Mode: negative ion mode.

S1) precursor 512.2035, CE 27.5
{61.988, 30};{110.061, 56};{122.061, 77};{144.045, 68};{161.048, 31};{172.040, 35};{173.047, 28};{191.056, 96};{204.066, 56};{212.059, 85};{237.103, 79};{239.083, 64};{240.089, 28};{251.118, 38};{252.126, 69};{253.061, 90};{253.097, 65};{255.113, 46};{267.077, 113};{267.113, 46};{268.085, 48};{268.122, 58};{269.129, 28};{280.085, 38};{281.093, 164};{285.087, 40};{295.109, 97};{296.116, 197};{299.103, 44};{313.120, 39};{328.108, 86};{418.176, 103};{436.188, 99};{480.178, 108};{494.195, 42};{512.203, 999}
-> Neutral losses: H2O to 494.195, CH4O to 480.178. Small ions: 122.061 C7H8NO-, 110.061 C6H8NO-. Ranked ion formulas (unconfirmed): C27H34N3O3S2-, score 0.11. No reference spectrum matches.

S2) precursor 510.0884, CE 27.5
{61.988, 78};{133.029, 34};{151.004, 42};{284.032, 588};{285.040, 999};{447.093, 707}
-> Ranked ion formulas (unconfirmed): C25H21ClN3O5S-, score 0.15. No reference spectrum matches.

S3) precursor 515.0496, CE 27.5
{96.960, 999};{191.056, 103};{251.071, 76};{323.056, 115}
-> Likely copper adduct ion: CuC17H25N2O10Cl-.

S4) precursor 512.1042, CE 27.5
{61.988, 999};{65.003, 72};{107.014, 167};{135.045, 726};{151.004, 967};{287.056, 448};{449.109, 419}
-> Ranked ion formulas (unconfirmed): C21H22NO14-, score 0.90. Assuming C21H22NO14-: peaks explained: 287.056 C15H11O6-, 135.045 C8H7O2-, 65.003 C4HO-. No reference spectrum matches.

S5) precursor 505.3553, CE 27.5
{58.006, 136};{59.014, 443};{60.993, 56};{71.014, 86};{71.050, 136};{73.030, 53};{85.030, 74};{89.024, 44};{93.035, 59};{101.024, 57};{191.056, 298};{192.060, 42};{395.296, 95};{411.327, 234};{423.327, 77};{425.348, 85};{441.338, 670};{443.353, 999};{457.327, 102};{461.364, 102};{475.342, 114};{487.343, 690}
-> Small ions: 101.024 C4H5O3-, 93.035 C6H5O-, 85.030 C4H5O2-, 73.030 C3H5O2-, 71.050 C4H7O-, 71.014 C3H3O2-, 59.014 C2H3O2-. No confident formula. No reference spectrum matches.

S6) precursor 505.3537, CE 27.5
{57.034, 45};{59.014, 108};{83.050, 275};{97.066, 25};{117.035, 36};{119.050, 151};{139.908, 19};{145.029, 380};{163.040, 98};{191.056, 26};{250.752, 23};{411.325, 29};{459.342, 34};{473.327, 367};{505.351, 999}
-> Ranked ion formulas (unconfirmed): C30H49O6-, score 0.54. Assuming C30H49O6-: main product ions: 473.327 C29H45O5-, 411.325 C28H43O2-, 191.056 C7H11O6-, 163.040 C9H7O3-, 145.029 C9H5O2-, 119.050 C8H7O-, 117.035 C8H5O-, 97.066 C6H9O-, 83.050 C5H7O-, 59.014 C2H3O2-, 57.034 C3H5O-. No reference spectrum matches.

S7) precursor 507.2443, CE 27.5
{59.014, 48} C2H3O2-;{60.993, 177} CHO3-;{88.988, 999} C2HO4-;{96.960, 59};{135.045, 93} C8H7O2-;{179.035, 68} C9H7O4-
-> Best ion formula, uncertain: C23H39O12-.

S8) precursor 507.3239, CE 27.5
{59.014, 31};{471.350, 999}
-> Composition C30H48ClO4-; not identified further.

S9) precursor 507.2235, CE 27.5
{57.034, 505} C3H5O-;{59.014, 222} C2H3O2-;{61.988, 52};{71.014, 77} C3H3O2-;{73.030, 39};{85.029, 84} C4H5O2-;{93.035, 126} C6H5O-;{109.029, 58} C6H5O2-;{121.029, 420} C7H5O2-;{135.045, 152} C8H7O2-;{179.035, 55} C9H7O4-;{179.071, 999} C10H11O3-;{191.056, 447} C7H11O6-;{192.059, 41};{507.225, 79} precursor
-> C26H35O10-; most likely C26H36O10 as [M-H]-. No structure assigned.

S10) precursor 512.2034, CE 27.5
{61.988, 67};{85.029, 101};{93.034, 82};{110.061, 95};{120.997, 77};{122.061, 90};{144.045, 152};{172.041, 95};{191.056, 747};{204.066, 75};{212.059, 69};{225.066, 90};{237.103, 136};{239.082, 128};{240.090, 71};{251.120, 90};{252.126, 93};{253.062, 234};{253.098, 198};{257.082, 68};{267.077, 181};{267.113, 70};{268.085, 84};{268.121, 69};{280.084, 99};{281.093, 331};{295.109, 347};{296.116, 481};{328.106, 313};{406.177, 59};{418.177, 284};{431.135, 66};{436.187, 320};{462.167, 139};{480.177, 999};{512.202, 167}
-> Neutral losses: CH4O to 480.177. Small ions: 122.061 C7H8NO-, 110.061 C6H8NO-, 93.034 C6H5O-, 85.029 C4H5O2-. Ranked ion formulas (unconfirmed): C26H30N3O8-, score 0.13. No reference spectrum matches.

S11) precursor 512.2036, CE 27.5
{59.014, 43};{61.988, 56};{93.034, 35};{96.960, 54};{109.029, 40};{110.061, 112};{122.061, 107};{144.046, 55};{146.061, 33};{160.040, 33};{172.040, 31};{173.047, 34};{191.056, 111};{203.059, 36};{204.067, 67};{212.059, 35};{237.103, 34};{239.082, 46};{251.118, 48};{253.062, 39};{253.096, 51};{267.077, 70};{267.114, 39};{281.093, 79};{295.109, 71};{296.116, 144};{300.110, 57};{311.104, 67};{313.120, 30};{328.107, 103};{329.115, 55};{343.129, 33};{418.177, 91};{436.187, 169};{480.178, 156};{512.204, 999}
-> Neutral losses: CH4O to 480.178. Small ions: 122.061 C7H8NO-, 110.061 C6H8NO-, 109.029 C6H5O2-, 93.034 C6H5O-, 59.014 C2H3O2-. No confident formula. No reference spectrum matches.

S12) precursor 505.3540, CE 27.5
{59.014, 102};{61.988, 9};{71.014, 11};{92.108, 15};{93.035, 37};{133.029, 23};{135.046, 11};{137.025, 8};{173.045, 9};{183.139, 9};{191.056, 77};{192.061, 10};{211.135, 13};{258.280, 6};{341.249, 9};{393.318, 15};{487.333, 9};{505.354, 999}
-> Small ions: 173.045 C7H9O5-, 93.035 C6H5O-, 71.014 C3H3O2-, 59.014 C2H3O2-. No confident formula. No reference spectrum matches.

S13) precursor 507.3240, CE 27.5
{279.233, 83} C18H31O2-;{471.348, 999} C30H47O4- (loss of HCl)
-> [M+Cl]- of C30H48O4; best candidate, uncertain: Maslinic acid, CC1(C)CCC2(C(=O)O)CCC3(C)C(=CCC4C5(C)CC(O)C(O)C(C)(C)C5CCC43C)C2C1.
Ranked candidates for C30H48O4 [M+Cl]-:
0.61 Maslinic acid, CC1(C)CCC2(C(=O)O)CCC3(C)C(=CCC4C5(C)CC(O)C(O)C(C)(C)C5CCC43C)C2C1
0.12 Hederagenin, CC1(C)CCC2(C(=O)O)CCC3(C)C(=CCC4C5(C)CCC(O)C(C)(CO)C5CCC43C)C2C1
0.09 Corosolic acid, CC1CCC2(C(=O)O)CCC3(C)C(=CCC4C5(C)CC(O)C(O)C(C)(C)C5CCC43C)C2C1C
0.18 something else

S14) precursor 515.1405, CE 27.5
{67.019, 31};{85.029, 55} C4H5O2-;{87.009, 46} C3H3O3-;{93.034, 192} C6H5O-;{111.045, 31};{135.045, 201} C8H7O2-;{161.024, 73} C9H5O3-;{173.045, 45} C7H9O5-;{179.035, 146} C9H7O4-;{191.056, 999} C7H11O6-;{353.087, 60} C16H17O9-;{515.141, 352} precursor
-> Tentatively O=C(C=Cc1ccc(OC2OC(CO)C(O)C(O)C2O)c(O)c1)OC1CC(O)(C(=O)O)CC(O)C1O or a related isomer (C22H28O14, [M-H]-).
Ranked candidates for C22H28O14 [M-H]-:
0.34 O=C(C=Cc1ccc(OC2OC(CO)C(O)C(O)C2O)c(O)c1)OC1CC(O)(C(=O)O)CC(O)C1O
0.04 4-O-(4-O-glucopyranosylcaffeoyl)quinic acid, O=C(C=Cc1ccc(OC2OC(CO)C(O)C(O)C2O)c(O)c1)OC1C(O)CC(O)(C(=O)O)CC1O
0.62 something else

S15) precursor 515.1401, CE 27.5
{85.029, 63} C4H5O2-;{87.009, 35};{93.034, 143} C6H5O-;{96.960, 42};{135.045, 110} C8H7O2-;{161.024, 47} C9H5O3-;{173.045, 38};{179.035, 80} C9H7O4-;{191.056, 999} C7H11O6-;{353.087, 100} C16H17O9-;{515.141, 144} precursor
-> Tentatively O=C(C=Cc1ccc(OC2OC(CO)C(O)C(O)C2O)c(O)c1)OC1CC(O)(C(=O)O)CC(O)C1O or a related isomer (C22H28O14, [M-H]-).
Ranked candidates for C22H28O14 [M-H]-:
0.34 O=C(C=Cc1ccc(OC2OC(CO)C(O)C(O)C2O)c(O)c1)OC1CC(O)(C(=O)O)CC(O)C1O
0.04 4-O-(4-O-glucopyranosylcaffeoyl)quinic acid, O=C(C=Cc1ccc(OC2OC(CO)C(O)C(O)C2O)c(O)c1)OC1C(O)CC(O)(C(=O)O)CC1O
0.62 something else

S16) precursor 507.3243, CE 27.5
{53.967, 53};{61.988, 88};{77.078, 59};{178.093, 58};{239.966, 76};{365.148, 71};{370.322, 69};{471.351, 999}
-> Best ion formula, uncertain: C30H48ClO4-.

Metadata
Organism listed for the study: Nerium oleander
Acquired on: Q Exactive
Project: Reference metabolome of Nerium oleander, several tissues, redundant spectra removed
